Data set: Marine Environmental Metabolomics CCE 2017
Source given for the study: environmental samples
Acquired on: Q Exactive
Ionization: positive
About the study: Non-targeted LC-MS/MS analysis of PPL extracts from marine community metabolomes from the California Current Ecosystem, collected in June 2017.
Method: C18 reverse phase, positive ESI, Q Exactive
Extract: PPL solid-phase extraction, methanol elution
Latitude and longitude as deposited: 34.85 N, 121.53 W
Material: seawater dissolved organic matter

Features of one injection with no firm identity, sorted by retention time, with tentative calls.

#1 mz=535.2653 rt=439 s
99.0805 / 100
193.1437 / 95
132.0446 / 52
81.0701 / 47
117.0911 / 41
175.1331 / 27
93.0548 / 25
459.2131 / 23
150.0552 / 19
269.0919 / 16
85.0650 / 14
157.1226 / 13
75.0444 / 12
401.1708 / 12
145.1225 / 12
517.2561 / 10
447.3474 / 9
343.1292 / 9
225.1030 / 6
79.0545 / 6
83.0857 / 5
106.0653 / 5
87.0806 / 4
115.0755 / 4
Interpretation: Small ions: 157.1226 C9H17O2+, 145.1225 C8H17O2+, 117.0911 C6H13O2+, 106.0653 C7H8N+, 99.0805 C6H11O+, 93.0548 C3H9O3+, 85.0650 C5H9O+, 83.0857 C6H11+, 81.0701 C6H9+, 79.0545 C6H7+, 75.0444 C3H7O2+.

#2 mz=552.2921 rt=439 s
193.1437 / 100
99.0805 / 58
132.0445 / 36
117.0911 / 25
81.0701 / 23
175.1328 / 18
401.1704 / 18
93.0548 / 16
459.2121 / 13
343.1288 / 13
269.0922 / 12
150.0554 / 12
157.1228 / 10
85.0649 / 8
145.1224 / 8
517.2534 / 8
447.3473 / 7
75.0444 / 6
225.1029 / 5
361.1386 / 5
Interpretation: Small ions: 157.1228 C9H17O2+, 145.1224 C8H17O2+, 117.0911 C6H13O2+, 99.0805 C6H11O+, 93.0548 C3H9O3+, 85.0649 C5H9O+, 81.0701 C6H9+, 75.0444 C3H7O2+.

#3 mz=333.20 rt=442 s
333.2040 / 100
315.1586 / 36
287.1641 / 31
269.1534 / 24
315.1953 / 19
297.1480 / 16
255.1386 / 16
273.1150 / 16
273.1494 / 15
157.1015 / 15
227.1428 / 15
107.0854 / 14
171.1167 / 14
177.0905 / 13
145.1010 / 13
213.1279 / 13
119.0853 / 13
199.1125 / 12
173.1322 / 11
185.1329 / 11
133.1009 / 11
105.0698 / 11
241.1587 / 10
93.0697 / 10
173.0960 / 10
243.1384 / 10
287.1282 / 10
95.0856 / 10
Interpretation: Likely calcium adduct ion: CaC15H35NO2S+. Confidence 0.52.

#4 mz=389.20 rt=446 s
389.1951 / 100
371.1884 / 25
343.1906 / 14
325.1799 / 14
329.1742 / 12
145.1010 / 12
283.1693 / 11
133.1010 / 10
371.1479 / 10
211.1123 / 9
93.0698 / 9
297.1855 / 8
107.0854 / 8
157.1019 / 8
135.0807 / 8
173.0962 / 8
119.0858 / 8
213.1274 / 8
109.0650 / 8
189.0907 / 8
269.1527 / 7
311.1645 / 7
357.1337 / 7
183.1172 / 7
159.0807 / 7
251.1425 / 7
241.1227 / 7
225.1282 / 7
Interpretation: Small ions: 135.0807 C9H11O+, 119.0858 C9H11+, 109.0650 C7H9O+, 107.0854 C8H11+, 93.0698 C7H9+.

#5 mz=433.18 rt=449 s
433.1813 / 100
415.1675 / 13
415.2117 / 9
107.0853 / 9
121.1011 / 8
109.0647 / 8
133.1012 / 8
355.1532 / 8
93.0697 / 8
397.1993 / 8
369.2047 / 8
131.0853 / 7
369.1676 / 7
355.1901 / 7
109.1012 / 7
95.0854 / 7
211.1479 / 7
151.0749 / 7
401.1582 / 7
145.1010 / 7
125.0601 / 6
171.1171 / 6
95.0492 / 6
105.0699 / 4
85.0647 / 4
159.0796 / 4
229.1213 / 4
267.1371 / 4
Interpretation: Small ions: 171.1171 C13H15+, 131.0853 C10H11+, 125.0601 C7H9O2+, 121.1011 C9H13+, 109.1012 C8H13+, 109.0647 C7H9O+, 107.0853 C8H11+, 105.0699 C8H9+, 95.0854 C7H11+, 95.0492 C6H7O+, 93.0697 C7H9+, 85.0647 C5H9O+.

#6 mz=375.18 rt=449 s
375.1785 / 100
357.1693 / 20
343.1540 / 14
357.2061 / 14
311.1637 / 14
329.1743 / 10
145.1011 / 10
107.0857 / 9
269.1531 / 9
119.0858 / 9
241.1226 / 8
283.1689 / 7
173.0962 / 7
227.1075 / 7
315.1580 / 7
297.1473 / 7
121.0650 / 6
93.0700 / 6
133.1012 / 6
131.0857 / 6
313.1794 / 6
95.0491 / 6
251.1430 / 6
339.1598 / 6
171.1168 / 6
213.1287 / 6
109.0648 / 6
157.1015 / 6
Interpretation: Small ions: 171.1168 C13H15+, 131.0857 C10H11+, 121.0650 C8H9O+, 119.0858 C9H11+, 109.0648 C7H9O+, 107.0857 C8H11+, 95.0491 C6H7O+, 93.0700 C7H9+.

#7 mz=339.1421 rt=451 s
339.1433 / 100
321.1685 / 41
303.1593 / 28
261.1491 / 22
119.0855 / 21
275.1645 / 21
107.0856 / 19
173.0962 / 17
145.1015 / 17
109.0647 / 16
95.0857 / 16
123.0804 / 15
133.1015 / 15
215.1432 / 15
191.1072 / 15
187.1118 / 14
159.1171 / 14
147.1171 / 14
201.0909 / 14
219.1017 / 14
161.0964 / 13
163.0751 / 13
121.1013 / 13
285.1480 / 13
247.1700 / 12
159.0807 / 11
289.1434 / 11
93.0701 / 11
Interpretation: Likely calcium adduct ion: CaC15H27N2O2S+. Confidence 0.55.

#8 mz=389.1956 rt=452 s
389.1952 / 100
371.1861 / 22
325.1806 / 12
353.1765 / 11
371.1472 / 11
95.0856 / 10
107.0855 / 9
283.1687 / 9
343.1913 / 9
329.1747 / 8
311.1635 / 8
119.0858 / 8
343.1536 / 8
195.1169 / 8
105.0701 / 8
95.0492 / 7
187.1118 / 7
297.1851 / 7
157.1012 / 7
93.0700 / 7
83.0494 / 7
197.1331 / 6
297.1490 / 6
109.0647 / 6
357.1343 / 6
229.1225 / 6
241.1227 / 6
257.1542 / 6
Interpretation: Small ions: 119.0858 C9H11+, 109.0647 C7H9O+, 107.0855 C8H11+, 105.0701 C8H9+, 95.0856 C7H11+, 95.0492 C6H7O+, 93.0700 C7H9+, 83.0494 C5H7O+.

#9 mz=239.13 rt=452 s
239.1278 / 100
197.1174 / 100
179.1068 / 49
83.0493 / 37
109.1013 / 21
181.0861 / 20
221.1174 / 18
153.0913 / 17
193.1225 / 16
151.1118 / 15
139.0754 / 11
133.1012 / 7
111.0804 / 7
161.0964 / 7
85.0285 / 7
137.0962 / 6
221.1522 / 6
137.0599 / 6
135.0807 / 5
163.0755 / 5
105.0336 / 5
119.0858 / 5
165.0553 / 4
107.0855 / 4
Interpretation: Small ions: 153.0913 C9H13O2+, 109.1013 C8H13+.

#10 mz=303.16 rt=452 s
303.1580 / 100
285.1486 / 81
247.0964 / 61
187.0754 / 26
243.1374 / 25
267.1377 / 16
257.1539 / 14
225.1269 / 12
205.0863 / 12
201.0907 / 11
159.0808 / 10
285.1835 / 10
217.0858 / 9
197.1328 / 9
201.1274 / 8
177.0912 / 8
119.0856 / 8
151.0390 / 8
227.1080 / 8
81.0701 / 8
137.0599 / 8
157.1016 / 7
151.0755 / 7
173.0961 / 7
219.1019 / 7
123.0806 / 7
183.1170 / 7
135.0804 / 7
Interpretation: Small ions: 137.0599 C8H9O2+, 135.0804 C9H11O+, 123.0806 C8H11O+, 119.0856 C9H11+, 81.0701 C6H9+.

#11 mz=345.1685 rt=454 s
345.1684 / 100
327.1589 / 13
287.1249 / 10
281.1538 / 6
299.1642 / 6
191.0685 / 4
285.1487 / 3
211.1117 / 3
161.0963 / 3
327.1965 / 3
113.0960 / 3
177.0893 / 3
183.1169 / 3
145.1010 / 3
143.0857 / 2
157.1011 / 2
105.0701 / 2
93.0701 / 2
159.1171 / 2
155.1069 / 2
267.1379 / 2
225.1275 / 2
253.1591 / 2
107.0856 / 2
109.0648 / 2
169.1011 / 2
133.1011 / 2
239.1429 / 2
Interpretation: Small ions: 169.1011 C13H13+, 159.1171 C12H15+, 155.1069 C9H15O2+, 143.0857 C11H11+, 113.0960 C7H13O+, 109.0648 C7H9O+, 107.0856 C8H11+, 105.0701 C8H9+, 93.0701 C7H9+.

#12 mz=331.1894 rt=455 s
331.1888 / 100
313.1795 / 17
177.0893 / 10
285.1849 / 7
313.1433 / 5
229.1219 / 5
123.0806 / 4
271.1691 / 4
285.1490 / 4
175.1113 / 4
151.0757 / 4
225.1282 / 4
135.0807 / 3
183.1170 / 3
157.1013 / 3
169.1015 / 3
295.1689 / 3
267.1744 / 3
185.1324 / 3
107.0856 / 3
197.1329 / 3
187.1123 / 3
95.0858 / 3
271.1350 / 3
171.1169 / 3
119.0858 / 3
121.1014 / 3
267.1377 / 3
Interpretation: Small ions: 171.1169 C13H15+, 169.1015 C13H13+, 151.0757 C9H11O2+, 135.0807 C9H11O+, 123.0806 C8H11O+, 121.1014 C9H13+, 119.0858 C9H11+, 107.0856 C8H11+, 95.0858 C7H11+.

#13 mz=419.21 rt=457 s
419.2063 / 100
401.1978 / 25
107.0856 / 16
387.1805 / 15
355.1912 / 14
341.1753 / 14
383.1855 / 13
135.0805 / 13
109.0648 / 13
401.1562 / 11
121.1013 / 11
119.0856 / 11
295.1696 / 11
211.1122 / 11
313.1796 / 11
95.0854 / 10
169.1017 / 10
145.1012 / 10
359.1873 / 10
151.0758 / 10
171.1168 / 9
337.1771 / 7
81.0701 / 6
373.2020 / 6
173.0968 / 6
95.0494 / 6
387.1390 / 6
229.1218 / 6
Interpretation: Small ions: 171.1168 C13H15+, 169.1017 C13H13+, 151.0758 C9H11O2+, 135.0805 C9H11O+, 121.1013 C9H13+, 119.0856 C9H11+, 109.0648 C7H9O+, 107.0856 C8H11+, 95.0854 C7H11+, 95.0494 C6H7O+, 81.0701 C6H9+.

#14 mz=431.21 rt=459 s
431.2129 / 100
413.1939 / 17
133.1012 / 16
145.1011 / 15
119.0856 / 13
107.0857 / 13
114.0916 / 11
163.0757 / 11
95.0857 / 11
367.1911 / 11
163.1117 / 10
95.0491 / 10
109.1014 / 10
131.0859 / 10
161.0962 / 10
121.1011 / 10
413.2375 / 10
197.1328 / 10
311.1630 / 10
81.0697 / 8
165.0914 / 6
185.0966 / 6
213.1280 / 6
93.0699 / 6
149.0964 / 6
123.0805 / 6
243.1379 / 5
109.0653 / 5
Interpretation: Small ions: 165.0914 C10H13O2+, 163.1117 C11H15O+, 149.0964 C10H13O+, 131.0859 C10H11+, 123.0805 C8H11O+, 121.1011 C9H13+, 119.0856 C9H11+, 114.0916 C6H12NO+, 109.1014 C8H13+, 109.0653 C7H9O+, 107.0857 C8H11+, 95.0857 C7H11+, 95.0491 C6H7O+, 93.0699 C7H9+, 81.0697 C6H9+.

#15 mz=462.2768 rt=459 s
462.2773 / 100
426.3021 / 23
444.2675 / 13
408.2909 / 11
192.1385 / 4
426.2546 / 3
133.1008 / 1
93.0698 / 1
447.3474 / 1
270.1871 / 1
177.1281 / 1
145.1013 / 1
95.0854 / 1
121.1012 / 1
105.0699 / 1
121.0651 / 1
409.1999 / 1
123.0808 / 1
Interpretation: Small ions: 93.0698 C7H9+.

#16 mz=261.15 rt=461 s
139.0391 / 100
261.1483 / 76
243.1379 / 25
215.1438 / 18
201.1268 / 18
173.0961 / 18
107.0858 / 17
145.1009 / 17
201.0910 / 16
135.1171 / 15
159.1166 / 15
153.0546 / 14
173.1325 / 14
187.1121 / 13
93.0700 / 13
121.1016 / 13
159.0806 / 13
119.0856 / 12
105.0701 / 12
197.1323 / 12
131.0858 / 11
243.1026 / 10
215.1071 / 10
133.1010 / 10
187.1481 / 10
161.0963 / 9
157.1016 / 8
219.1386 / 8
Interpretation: Small ions: 173.1325 C13H17+, 159.1166 C12H15+, 153.0546 C8H9O3+, 139.0391 C7H7O3+, 135.1171 C10H15+, 131.0858 C10H11+, 121.1016 C9H13+, 119.0856 C9H11+, 107.0858 C8H11+, 105.0701 C8H9+, 93.0700 C7H9+.

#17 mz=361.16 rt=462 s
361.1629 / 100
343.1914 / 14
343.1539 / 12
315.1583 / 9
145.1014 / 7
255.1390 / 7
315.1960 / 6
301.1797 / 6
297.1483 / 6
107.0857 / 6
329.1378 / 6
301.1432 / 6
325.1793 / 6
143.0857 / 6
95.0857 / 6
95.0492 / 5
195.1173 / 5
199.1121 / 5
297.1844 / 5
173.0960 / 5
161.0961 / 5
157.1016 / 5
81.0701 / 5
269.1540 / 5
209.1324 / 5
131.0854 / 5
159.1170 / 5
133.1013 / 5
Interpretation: Likely calcium adduct ion: CaC15H31NO4S+. Confidence 0.56.

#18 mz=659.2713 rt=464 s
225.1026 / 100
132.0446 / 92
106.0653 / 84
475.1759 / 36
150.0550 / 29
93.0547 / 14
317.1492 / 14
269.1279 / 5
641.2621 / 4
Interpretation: Small ions: 106.0653 C7H8N+, 93.0547 C3H9O3+.

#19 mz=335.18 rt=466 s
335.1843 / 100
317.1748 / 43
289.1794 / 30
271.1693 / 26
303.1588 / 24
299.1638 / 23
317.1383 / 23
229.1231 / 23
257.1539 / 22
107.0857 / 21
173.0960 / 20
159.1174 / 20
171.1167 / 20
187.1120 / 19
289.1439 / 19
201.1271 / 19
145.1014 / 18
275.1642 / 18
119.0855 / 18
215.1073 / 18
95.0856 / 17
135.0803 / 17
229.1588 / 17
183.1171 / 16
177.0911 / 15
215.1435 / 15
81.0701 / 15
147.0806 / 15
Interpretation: Likely calcium adduct ion: CaC14H33NO3S+. Confidence 0.57.
